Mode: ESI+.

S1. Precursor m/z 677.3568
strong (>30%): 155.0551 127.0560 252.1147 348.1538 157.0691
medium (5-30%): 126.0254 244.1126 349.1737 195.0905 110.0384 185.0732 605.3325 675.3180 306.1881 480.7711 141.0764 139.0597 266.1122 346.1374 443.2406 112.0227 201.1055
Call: Small ions: 141.0764 C5H9N4O+. Formula: undetermined. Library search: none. Elutes at 2.6 min.

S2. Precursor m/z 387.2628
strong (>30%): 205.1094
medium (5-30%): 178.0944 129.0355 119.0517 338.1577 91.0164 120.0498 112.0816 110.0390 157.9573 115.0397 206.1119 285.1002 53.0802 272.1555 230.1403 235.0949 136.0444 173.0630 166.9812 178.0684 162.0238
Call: Tentative composition C23H35N2O3+. Much of the strong signal is not assigned to this ion. Elutes at 3.6 min.

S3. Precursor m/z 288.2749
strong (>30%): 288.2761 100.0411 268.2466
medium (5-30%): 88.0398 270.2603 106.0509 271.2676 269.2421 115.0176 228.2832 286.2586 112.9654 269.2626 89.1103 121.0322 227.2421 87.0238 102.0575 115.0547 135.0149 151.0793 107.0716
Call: Small ions: 88.0398 C3H6NO2+. Formula: undetermined. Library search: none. Elutes at 4.9 min.

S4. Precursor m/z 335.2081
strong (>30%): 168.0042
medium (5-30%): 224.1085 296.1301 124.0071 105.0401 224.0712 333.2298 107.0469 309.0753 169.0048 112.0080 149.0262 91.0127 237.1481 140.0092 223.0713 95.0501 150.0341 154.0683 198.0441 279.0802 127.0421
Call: Small ions: 95.0501 C6H7O+. Formula: undetermined. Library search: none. Elutes at 6.7 min.

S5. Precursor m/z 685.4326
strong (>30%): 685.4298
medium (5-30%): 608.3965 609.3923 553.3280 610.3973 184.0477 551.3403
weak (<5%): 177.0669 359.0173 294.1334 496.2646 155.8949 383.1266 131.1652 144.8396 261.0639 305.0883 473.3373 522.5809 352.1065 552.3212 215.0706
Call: Tentative composition C42H63NaO4P+. Another ion of the same compound would help confirm this. Elutes at 7.0 min.

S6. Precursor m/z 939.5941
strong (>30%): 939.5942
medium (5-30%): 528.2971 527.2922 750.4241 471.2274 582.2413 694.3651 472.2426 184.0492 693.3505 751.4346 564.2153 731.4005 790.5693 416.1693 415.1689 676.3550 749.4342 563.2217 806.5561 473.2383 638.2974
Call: Tentative composition C56H84NaO10+. The call may need more than this one scan. Estimated probability 0.53. Elutes at 7.6 min.
Peaks: 184.0492 C10H9NaO2+•; 416.1693 C19H28O10+•; 563.2217 C30H36NaO9+; 582.2413 C30H39NaO10+•; 676.3550 C38H53NaO9+•; 694.3651 C38H55NaO10+•; 749.4342 C46H62NaO7+; 751.4346 C42H64NaO10+; 939.5942 C56H84NaO10+ (precursor)
Ranked candidates for C56H84O10 [M+Na]+: CC(C)(C)c1cc(CCC(=O)OCC(CO)(COC(=O)CCc2cc(C(C)(C)C)c(O)c(C(C)(C)C)c2)COC(=O)CCc2cc(C(C)(C)C)c(O)c(C(C)(C)C)c2)cc(C(C)(C)C)c1O (20%); COCC(COC(=O)CCc1cc(C(C)C)c(O)c(C(C)(C)C)c1)(COC(=O)CCc1cc(C(C)(C)C)c(O)c(C(C)(C)C)c1)COC(=O)CCc1cc(C(C)(C)C)c(O)c(C(C)(C)C)c1 (3%); something else (77%)

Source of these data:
Source: Homo sapiens
Acquired on: maXis
Material: sputum
Method: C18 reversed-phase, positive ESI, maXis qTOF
Data set: Cross Sectional CF Sputum Samples
